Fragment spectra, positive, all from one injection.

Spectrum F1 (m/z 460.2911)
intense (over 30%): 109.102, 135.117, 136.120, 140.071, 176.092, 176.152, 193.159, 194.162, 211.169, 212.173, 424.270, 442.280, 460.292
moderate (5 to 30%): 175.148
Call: Tentative composition C23H42NO8+. A better scan would help confirm this. Estimated probability 0.77. Retention time: 5.1 min.
Annotated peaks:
109.102 = C8H13+
135.117 = C10H15+
175.148 = C13H19+
176.092 = C7H14NO4+
193.159 = C13H21O+
211.169 = C13H23O2+
424.270 = C23H38NO6+ (loss of 2 H2O)
442.280 = C23H40NO7+ (loss of H2O)
460.292 = precursor

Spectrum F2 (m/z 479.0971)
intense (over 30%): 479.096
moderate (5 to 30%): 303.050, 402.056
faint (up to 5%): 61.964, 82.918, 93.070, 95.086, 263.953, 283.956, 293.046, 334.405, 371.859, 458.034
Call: Fragments with one fitting formula: 95.086 C7H11+, 93.070 C7H9+. Retention time: 7.4 min.

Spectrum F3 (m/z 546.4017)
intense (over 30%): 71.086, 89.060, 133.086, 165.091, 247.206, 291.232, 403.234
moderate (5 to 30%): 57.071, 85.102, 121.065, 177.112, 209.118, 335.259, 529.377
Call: [M+NH4]+ of C29H52O8; a weak lead is CCCCCCCCCc1ccc(OCCOCCOCCOCCOCCOCCOCCO)cc1 or something close to it. Likely class: Benzene and substituted derivatives. Estimated probability 0.52. Retention time: 7.1 min.
Annotated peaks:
57.071 = C4H9+
71.086 = C5H11+
85.102 = C6H13+
121.065 = C8H9O+
165.091 = C10H13O2+
209.118 = C12H17O3+
247.206 = C17H27O+
291.232 = C19H31O2+
403.234 = C20H35O8+ (loss of C9H21N)
Structure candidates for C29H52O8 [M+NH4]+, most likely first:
CCCCCCCCCc1ccc(OCCOCCOCCOCCOCCOCCOCCO)cc1 (0.22)
CCCCCCC(C)(C)c1ccc(OCCOCCOCCOCCOCCOCCOCCO)cc1 (0.18)
none of these (0.60)

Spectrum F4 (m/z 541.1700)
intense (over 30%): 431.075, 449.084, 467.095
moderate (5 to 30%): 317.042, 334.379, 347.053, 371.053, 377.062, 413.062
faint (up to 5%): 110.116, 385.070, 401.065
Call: Tentative composition C26H30NaO11+. This ion alone may not settle the call. Much of the strong signal is not assigned to this ion. Retention time: 5.6 min.

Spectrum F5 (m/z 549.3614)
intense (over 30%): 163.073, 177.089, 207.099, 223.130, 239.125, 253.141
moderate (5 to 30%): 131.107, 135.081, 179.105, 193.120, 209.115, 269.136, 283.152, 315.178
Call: Formula candidates: C26H54NaO10+ (score 0.10, explains 95%). Fragments with one fitting formula: 135.081 C9H11O+, 131.107 C7H15O2+. Retention time: 7.7 min.

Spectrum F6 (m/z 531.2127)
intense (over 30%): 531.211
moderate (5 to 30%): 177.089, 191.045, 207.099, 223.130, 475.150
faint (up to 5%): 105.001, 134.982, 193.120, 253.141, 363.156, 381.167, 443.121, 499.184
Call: Tentative composition C26H37NaO8P+. Estimated probability 0.68. Retention time: 7.8 min.
Annotated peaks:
134.982 = CH5NaO4P+
177.089 = C9H14NaO2+
191.045 = C5H13NaO4P+
193.120 = C10H18NaO2+
207.099 = C10H16NaO3+
223.130 = C11H20NaO3+
253.141 = C12H22NaO4+
475.150 = C22H29NaO8P+ (loss of C4H8)
499.184 = C25H33NaO7P+ (loss of CH4O)
531.211 = precursor
Structure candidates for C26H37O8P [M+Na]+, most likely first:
CCOP(=O)(COC1(C(=O)CO)CCC2C3CCC4=CC(=O)C=CC4(C)C3C(=O)CC21C)OCC (0.09)
CCCCOP(=O)(OC)OCC(=O)C1(O)CCC2C3CCC4=CC(=O)C=CC4(C)C3C(=O)CC21C (in silico) (0.07)
none of these (0.84)

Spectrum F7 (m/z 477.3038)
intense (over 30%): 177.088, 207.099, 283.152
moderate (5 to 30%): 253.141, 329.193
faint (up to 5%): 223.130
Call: Unassigned. Retention time: 7.8 min.

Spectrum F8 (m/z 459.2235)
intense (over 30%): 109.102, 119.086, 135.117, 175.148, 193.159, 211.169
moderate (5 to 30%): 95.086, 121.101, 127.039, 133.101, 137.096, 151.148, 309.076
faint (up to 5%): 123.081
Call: [M+H]+ of C22H34O10; a weak lead is CC1=CC(=O)CC(C)(C)C1CCC(C)OC1OC(COC(=O)CC(=O)O)C(O)C(O)C1O or something close to it. Likely class: Fatty Acyls. Estimated probability 0.70. Retention time: 5.1 min.
Annotated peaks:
95.086 = C7H11+
109.102 = C8H13+
119.086 = C9H11+
121.101 = C9H13+
123.081 = C8H11O+
127.039 = C6H7O3+
133.101 = C10H13+
135.117 = C10H15+
137.096 = C9H13O+
151.148 = C11H19+
175.148 = C13H19+
193.159 = C13H21O+
211.169 = C13H23O2+
Structure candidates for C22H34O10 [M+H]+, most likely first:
CC1=CC(=O)CC(C)(C)C1CCC(C)OC1OC(COC(=O)CC(=O)O)C(O)C(O)C1O (0.70)
none of these (0.30)

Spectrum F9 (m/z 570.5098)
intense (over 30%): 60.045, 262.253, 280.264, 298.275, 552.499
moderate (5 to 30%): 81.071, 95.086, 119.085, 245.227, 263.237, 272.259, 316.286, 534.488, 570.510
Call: C34H68NO5+; most likely C34H67NO5 as [M+H]+. No structure assigned. Estimated probability 1.00. Retention time: 7.7 min.
Annotated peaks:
60.045 = C2H6NO+
81.071 = C6H9+
95.086 = C7H11+
119.085 = C9H11+
245.227 = C18H29+
262.253 = C18H32N+
263.237 = C18H31O+
272.259 = C16H34NO2+
280.264 = C18H34NO+
298.275 = C18H36NO2+
316.286 = C18H38NO3+
534.488 = C34H64NO3+ (loss of 2 H2O)
552.499 = C34H66NO4+ (loss of H2O)
570.510 = precursor

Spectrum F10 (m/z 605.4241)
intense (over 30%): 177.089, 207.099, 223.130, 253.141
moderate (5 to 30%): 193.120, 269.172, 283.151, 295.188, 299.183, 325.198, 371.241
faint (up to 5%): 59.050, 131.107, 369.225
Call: [M+Na]+ of C30H62O10; a weak lead is Polidocanol, CCCCCCCCCCCCOCCOCCOCCOCCOCCOCCOCCOCCOCCO or something close to it. This ion alone may not settle the call. Estimated probability 0.56. Retention time: 7.7 min.
Annotated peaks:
269.172 = C13H26NaO4+
299.183 = C14H28NaO5+
371.241 = C18H36NaO6+

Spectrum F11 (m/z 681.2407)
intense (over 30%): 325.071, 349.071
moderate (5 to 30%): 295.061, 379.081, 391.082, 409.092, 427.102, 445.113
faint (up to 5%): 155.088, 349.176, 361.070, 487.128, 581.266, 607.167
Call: Tentative composition C32H41O16+. A better scan would help confirm this. Estimated probability 0.69. Retention time: 5.3 min.
Annotated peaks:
295.061 = C17H11O5+
325.071 = C18H13O6+
349.071 = C20H13O6+
427.102 = C22H19O9+
445.113 = C22H21O10+
607.167 = C28H31O15+ (loss of C4H10O)

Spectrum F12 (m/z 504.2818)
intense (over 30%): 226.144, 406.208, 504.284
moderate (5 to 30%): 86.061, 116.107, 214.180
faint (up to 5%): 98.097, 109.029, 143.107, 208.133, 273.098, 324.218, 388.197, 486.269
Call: Tentative composition C24H42NO10+. A better scan would help confirm this. Estimated probability 0.74. Retention time: 5.2 min.
Annotated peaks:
208.133 = C12H18NO2+
214.180 = C12H24NO2+
226.144 = C12H20NO3+
388.197 = C18H30NO8+ (loss of C6H12O2)
406.208 = C18H32NO9+ (loss of C6H10O)
504.284 = precursor

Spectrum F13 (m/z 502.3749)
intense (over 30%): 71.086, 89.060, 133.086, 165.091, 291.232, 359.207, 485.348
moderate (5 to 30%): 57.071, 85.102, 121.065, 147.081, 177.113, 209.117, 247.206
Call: [M+NH4]+ of C27H48O7; a weak lead is CCCCCCCCCc1ccc(OCCOCCOCCOCCOCCOCCO)cc1 or something close to it. Likely class: Benzene and substituted derivatives. Estimated probability 0.51. Retention time: 7.3 min.
Annotated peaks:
57.071 = C4H9+
71.086 = C5H11+
85.102 = C6H13+
121.065 = C8H9O+
147.081 = C10H11O+
165.091 = C10H13O2+
209.117 = C12H17O3+
247.206 = C17H27O+
359.207 = C18H31O7+ (loss of C9H21N)
485.348 = C27H49O7+ (loss of NH3)
Structure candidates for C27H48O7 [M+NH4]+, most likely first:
CCCCCCC(C)(C)c1ccc(OCCOCCOCCOCCOCCOCCO)cc1 (0.21)
CCCCCCCCCc1ccc(OCCOCCOCCOCCOCCOCCO)cc1 (0.14)
none of these (0.65)

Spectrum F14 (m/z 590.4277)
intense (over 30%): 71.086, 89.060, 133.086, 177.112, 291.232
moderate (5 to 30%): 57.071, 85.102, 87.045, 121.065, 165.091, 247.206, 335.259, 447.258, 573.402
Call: [M+NH4]+ of C31H56O9; a weak lead is CCCCCCCCCc1ccc(OCCOCCOCCOCCOCCOCCOCCOCCO)cc1 or something close to it. Likely class: Phenol ethers. Estimated probability 0.53. Retention time: 6.9 min.
Annotated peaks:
57.071 = C4H9+
71.086 = C5H11+
85.102 = C6H13+
87.045 = C4H7O2+
121.065 = C8H9O+
165.091 = C10H13O2+
247.206 = C17H27O+
291.232 = C19H31O2+
447.258 = C22H39O9+ (loss of C9H21N)
573.402 = C31H57O9+ (loss of NH3)
Structure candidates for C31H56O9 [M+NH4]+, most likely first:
CCCCCCCCCc1ccc(OCCOCCOCCOCCOCCOCCOCCOCCO)cc1 (0.42)
CCCCCCC(C)(C)c1ccc(OCCOCCOCCOCCOCCOCCOCCOCCO)cc1 (0.07)
CCC(C)CCC(CC)c1ccc(OCCOCCOCCOCCOCCOCCOCCOCCO)cc1 (0.03)
none of these (0.48)

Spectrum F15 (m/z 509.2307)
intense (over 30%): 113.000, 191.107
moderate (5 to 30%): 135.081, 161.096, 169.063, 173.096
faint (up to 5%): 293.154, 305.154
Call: Tentative composition C26H38O8P+. Estimated probability 0.57. Retention time: 7.8 min.
Annotated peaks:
113.000 = CH6O4P+
135.081 = C9H11O+
161.096 = C11H13O+
169.063 = C5H14O4P+
173.096 = C12H13O+
191.107 = C12H15O2+

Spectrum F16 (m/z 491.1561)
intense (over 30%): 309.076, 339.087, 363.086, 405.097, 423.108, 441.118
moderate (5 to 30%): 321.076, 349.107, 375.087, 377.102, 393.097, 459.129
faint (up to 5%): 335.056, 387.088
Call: C24H27O11+; most likely C24H26O11 as [M+H]+. No structure assigned. Estimated probability 0.78. Retention time: 5.3 min.
Annotated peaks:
309.076 = C18H13O5+ (loss of C6H14O6)
339.087 = C19H15O6+ (loss of C5H12O5)
349.107 = C21H17O5+ (loss of C3H10O6)
363.086 = C21H15O6+ (loss of C3H12O5)
375.087 = C22H15O6+ (loss of C2H12O5)
377.102 = C22H17O6+ (loss of C2H10O5)
393.097 = C22H17O7+ (loss of C2H10O4)
405.097 = C23H17O7+ (loss of CH10O4)
423.108 = C23H19O8+ (loss of CH8O3)
441.118 = C23H21O9+ (loss of CH6O2)
459.129 = C23H23O10+ (loss of CH4O)

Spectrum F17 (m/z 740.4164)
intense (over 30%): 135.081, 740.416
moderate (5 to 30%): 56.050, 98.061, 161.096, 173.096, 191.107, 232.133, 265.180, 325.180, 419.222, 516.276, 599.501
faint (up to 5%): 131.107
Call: Tentative composition C45H58NO8+. Estimated probability 0.59. Retention time: 7.7 min.
Annotated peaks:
56.050 = C3H6N+
98.061 = C5H8NO+
131.107 = C7H15O2+
135.081 = C9H11O+
161.096 = C11H13O+
173.096 = C12H13O+
191.107 = C12H15O2+
232.133 = C14H18NO2+
265.180 = C16H25O3+
325.180 = C21H25O3+
419.222 = C27H31O4+
516.276 = C32H38NO5+
740.416 = precursor

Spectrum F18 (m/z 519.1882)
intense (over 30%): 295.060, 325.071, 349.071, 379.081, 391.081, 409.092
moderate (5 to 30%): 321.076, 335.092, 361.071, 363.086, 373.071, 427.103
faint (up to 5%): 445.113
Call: C26H31O11+; most likely C26H30O11 as [M+H]+. No structure assigned. Much of the strong signal is not assigned to this ion. Retention time: 5.6 min.

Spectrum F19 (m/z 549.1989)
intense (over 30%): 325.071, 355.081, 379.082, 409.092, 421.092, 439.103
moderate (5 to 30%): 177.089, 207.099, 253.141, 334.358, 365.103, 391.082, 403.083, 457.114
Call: Tentative composition C27H33O12+. A better scan would help confirm this. Much of the strong signal is not assigned to this ion. Retention time: 5.4 min.

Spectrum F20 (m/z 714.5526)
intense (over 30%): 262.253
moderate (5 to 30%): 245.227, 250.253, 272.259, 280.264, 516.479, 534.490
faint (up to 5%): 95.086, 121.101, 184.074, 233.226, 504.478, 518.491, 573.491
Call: A weak lead: HexCer 34:2;O3, C40H75NO9, [M+H]+. Estimated probability 0.63. Retention time: 7.5 min.
Annotated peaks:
121.101 = C9H13+
233.226 = C17H29+
245.227 = C18H29+
250.253 = C17H32N+
262.253 = C18H32N+
272.259 = C16H34NO2+
280.264 = C18H34NO+
504.478 = C33H62NO2+
516.479 = C34H62NO2+ (loss of C6H14O7)
518.491 = C34H64NO2+ (loss of C6H12O7)
534.490 = C34H64NO3+ (loss of C6H12O6)

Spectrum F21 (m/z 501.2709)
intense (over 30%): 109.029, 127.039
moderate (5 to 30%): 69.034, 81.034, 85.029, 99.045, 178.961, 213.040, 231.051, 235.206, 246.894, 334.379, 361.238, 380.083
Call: Tentative composition C25H41O10+. A better scan would help confirm this. Estimated probability 0.77. Retention time: 5.8 min.
Annotated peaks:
69.034 = C4H5O+
81.034 = C5H5O+
85.029 = C4H5O2+
99.045 = C5H7O2+
109.029 = C6H5O2+
127.039 = C6H7O3+
213.040 = C9H9O6+
231.051 = C9H11O7+
235.206 = C16H27O+
361.238 = C22H33O4+ (loss of C3H8O6)

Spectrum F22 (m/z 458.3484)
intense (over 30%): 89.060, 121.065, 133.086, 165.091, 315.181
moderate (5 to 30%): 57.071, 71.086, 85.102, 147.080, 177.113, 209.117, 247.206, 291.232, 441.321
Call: [M+NH4]+ of C25H44O6; a weak lead is CCCCCCCCCc1ccc(OCCOCCOCCOCCOCCO)cc1 or something close to it. Likely class: Benzene and substituted derivatives. Estimated probability 0.51. Retention time: 7.3 min.
Annotated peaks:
57.071 = C4H9+
71.086 = C5H11+
85.102 = C6H13+
121.065 = C8H9O+
147.080 = C10H11O+
165.091 = C10H13O2+
209.117 = C12H17O3+
247.206 = C17H27O+
315.181 = C16H27O6+ (loss of C9H21N)
441.321 = C25H45O6+ (loss of NH3)
Structure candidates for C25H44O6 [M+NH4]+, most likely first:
CCCCCCC(C)(C)c1ccc(OCCOCCOCCOCCOCCO)cc1 (0.28)
CCCCCCCCCc1ccc(OCCOCCOCCOCCOCCO)cc1 (0.14)
none of these (0.58)

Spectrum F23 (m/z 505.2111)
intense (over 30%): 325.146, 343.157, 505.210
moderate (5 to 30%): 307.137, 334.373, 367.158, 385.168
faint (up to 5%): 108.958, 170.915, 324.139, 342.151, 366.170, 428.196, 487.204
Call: Tentative composition C23H37O10S+. This ion alone may not settle the call. Estimated probability 0.56. Retention time: 5.6 min.
Annotated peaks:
307.137 = C17H23O3S+ (loss of C6H14O7)
325.146 = C17H25O4S+ (loss of C6H12O6)
343.157 = C17H27O5S+ (loss of C6H10O5)
367.158 = C19H27O5S+ (loss of C4H10O5)
385.168 = C19H29O6S+ (loss of C4H8O4)
505.210 = precursor

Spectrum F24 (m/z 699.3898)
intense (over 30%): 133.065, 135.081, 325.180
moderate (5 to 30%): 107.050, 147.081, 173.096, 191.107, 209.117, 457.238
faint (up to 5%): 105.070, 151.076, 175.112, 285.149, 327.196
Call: [M+H]+ of C43H54O8; a weak lead is CCCCOCC(O)COc1ccc(C(C)(C)c2ccc(OCC(O)COc3ccc(C(C)(C)c4ccc(OCC5CO5)cc4)cc3)cc2)cc1 or something close to it. Likely class: Benzene and substituted derivatives. Estimated probability 0.52. Retention time: 7.7 min.
Annotated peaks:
105.070 = C8H9+
107.050 = C7H7O+
133.065 = C9H9O+
135.081 = C9H11O+
147.081 = C10H11O+
151.076 = C9H11O2+
173.096 = C12H13O+
175.112 = C12H15O+
191.107 = C12H15O2+
209.117 = C12H17O3+
285.149 = C18H21O3+
325.180 = C21H25O3+
327.196 = C21H27O3+
457.238 = C30H33O4+
Structure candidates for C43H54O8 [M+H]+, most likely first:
CCCCOCC(O)COc1ccc(C(C)(C)c2ccc(OCC(O)COc3ccc(C(C)(C)c4ccc(OCC5CO5)cc4)cc3)cc2)cc1 (0.40)
CC(C)COCC(O)COc1ccc(C(C)(C)c2ccc(OCC(O)COc3ccc(C(C)(C)c4ccc(OCC5CO5)cc4)cc3)cc2)cc1 (0.12)
none of these (0.48)

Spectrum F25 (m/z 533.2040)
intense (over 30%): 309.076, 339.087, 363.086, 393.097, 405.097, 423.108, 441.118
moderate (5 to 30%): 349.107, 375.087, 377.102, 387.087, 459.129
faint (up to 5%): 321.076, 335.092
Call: Tentative composition C27H33O11+. Much of the strong signal is not assigned to this ion. Retention time: 5.8 min.

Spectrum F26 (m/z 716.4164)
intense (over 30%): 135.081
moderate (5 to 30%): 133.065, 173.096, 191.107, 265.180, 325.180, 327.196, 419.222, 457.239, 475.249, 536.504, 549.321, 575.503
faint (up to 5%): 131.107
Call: [M+NH4]+ of C43H54O8; a weak lead is CCCCOCC(O)COc1ccc(C(C)(C)c2ccc(OCC(O)COc3ccc(C(C)(C)c4ccc(OCC5CO5)cc4)cc3)cc2)cc1 or something close to it. Likely class: Benzene and substituted derivatives. Estimated probability 0.51. Retention time: 7.7 min.
Annotated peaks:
131.107 = C7H15O2+
133.065 = C9H9O+
135.081 = C9H11O+
173.096 = C12H13O+
191.107 = C12H15O2+
265.180 = C16H25O3+
325.180 = C21H25O3+
327.196 = C21H27O3+
419.222 = C27H31O4+
457.239 = C30H33O4+
475.249 = C30H35O5+
549.321 = C34H45O6+ (loss of C9H13NO2)
Structure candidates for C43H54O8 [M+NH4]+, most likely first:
CCCCOCC(O)COc1ccc(C(C)(C)c2ccc(OCC(O)COc3ccc(C(C)(C)c4ccc(OCC5CO5)cc4)cc3)cc2)cc1 (0.37)
CC(C)COCC(O)COc1ccc(C(C)(C)c2ccc(OCC(O)COc3ccc(C(C)(C)c4ccc(OCC5CO5)cc4)cc3)cc2)cc1 (0.15)
none of these (0.48)

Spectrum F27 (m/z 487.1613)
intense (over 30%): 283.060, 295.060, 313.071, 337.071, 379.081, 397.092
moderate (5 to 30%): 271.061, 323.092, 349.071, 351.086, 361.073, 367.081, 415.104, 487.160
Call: Formula candidates: C26H23N4O6+ (score 0.08, explains 89%). Retention time: 7.2 min.

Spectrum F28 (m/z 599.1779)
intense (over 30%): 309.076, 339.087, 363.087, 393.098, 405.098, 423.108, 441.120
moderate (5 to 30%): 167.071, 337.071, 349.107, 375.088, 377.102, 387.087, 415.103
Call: Formula candidates: C30H31O13+ (score 0.32, explains 89%). Retention time: 5.1 min.

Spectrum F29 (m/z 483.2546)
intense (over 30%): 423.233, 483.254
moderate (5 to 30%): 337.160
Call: Formula candidates: C20H39N2O11+ (score 0.53, explains 100%); C32H35O4+ (score 0.10, explains 100%). Under C20H39N2O11+: fragment formulas: 423.233 C18H35N2O9+, 337.160 C13H25N2O8+. Neutral losses: C2H4O2 to 423.233. Retention time: 7.6 min.

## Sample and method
Organism: Passiflora incarnata
Acquired on: Orbitrap Fusion
Study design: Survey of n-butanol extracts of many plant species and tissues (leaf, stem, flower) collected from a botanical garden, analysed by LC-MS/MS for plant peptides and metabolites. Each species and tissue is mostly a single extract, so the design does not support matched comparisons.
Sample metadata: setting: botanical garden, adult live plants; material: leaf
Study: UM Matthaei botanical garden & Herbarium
Tags: Plant peptides
